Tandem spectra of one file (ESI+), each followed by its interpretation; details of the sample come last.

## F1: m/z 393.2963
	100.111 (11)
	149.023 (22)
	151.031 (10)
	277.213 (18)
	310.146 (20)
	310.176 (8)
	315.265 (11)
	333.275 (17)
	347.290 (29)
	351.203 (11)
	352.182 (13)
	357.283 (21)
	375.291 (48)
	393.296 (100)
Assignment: Precursor loses CH2O2 to 347.290, C2H4O2 to 333.275. Small ions: 100.111 C6H14N+. Formula: undetermined. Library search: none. Elutes at 1.1 min.

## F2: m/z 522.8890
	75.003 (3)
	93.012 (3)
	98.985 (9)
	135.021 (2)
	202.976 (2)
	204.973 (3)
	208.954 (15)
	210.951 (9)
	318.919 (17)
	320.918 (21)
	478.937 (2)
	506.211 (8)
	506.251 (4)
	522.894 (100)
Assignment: Likely inorganic or metal-containing ion. Elutes at 1.1 min.

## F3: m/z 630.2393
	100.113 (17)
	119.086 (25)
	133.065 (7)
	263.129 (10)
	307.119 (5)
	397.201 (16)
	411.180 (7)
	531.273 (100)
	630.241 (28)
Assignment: Small ions: 119.086 C9H11+, 100.113 C6H14N+. Formula: undetermined. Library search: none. Elutes at 2.5 min.

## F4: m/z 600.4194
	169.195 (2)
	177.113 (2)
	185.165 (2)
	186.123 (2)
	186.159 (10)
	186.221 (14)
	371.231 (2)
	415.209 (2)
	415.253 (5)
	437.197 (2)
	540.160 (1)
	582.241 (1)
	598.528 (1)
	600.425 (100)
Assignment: Small ions: 169.195 C12H25+. Formula: undetermined. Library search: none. Elutes at 0.6 min.

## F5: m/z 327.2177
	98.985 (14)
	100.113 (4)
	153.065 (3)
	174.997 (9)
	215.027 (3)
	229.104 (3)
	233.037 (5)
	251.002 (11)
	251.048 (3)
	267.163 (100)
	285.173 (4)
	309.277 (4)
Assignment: Tentative composition C18H31O5+. The call may need more than this one scan. Much of the strong signal is not assigned to this ion. Elutes at 1.4 min.

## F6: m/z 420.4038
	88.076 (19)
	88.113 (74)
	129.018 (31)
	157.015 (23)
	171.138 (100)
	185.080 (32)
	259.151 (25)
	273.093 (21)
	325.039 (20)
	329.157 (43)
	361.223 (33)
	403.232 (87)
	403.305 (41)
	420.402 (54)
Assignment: Small ions: 88.113 C5H14N+, 88.076 C4H10NO+. Formula: undetermined. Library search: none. Elutes at 2.3 min.

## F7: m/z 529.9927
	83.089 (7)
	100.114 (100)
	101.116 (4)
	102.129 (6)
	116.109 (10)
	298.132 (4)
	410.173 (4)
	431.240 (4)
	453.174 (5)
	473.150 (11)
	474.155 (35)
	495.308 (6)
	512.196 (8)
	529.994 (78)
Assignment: Small ions: 102.129 C6H16N+, 100.114 C6H14N+. Formula: undetermined. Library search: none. Elutes at 0.8 min.

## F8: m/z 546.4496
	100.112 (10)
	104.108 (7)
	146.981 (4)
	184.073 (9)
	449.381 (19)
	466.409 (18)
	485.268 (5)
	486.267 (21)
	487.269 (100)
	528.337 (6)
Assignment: Small ions: 104.108 C5H14NO+, 100.112 C6H14N+. Formula: undetermined. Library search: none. Elutes at 1.8 min.

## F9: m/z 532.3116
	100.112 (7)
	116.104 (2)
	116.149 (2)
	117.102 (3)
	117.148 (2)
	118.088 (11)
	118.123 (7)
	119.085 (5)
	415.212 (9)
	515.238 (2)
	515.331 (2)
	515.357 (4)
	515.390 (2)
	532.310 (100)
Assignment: Small ions: 118.123 C6H16NO+, 118.088 C5H12NO2+, 117.102 C5H13N2O+, 100.112 C6H14N+. Formula: undetermined. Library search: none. Elutes at 0.6 min.

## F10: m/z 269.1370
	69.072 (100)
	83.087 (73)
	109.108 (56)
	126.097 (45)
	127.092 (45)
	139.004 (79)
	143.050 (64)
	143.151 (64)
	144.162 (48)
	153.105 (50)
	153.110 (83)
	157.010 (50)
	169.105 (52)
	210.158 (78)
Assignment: Tentative composition C14H21O5+. The call may need more than this one scan. Elutes at 1.5 min.

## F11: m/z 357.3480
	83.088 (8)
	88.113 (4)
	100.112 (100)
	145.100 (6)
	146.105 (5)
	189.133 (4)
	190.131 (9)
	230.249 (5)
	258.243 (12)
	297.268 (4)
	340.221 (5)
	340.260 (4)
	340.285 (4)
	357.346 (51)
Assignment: Fragments: 258.243 C15H32NO2+, 230.249 C14H32NO+, 100.112 C6H14N+. Tentative composition C21H45N2O2+. Elutes at 1.3 min.

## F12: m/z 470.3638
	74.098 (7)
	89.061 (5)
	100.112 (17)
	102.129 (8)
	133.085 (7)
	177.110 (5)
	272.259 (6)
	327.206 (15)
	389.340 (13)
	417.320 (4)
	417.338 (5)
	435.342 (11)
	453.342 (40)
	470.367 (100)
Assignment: Tentative composition C23H52NO8+. Elutes at 0.9 min.

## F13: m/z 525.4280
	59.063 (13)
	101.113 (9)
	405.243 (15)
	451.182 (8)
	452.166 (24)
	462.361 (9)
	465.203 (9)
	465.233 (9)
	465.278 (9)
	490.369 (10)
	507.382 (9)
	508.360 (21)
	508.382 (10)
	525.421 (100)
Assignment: Formula: undetermined. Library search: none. Elutes at 1.1 min.

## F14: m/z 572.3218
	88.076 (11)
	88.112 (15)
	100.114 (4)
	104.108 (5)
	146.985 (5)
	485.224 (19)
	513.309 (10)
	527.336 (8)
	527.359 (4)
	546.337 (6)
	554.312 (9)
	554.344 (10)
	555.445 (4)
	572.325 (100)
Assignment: Precursor loses H2O to 554.312. Small ions: 104.108 C5H14NO+, 88.112 C5H14N+, 88.076 C4H10NO+. Often a marker: 104.108 (choline); isomers are possible. Formula: undetermined. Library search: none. Elutes at 2.3 min.

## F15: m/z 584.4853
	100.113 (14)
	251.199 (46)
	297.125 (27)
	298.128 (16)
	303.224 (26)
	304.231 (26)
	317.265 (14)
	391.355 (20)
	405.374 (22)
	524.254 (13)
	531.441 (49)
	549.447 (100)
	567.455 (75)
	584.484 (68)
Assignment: Precursor loses H2O + NH3 to 549.447. Tentative composition C34H66NO6+. A better scan would help confirm this. Elutes at 1.8 min.

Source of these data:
Sample origin: Homo sapiens
Study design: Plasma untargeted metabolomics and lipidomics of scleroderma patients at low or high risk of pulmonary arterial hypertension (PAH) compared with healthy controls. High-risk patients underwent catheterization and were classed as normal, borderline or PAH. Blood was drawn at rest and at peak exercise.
Treatment: rest
Material: plasma
Method: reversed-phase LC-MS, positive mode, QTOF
Clinical group: scleroderma with PAH
Data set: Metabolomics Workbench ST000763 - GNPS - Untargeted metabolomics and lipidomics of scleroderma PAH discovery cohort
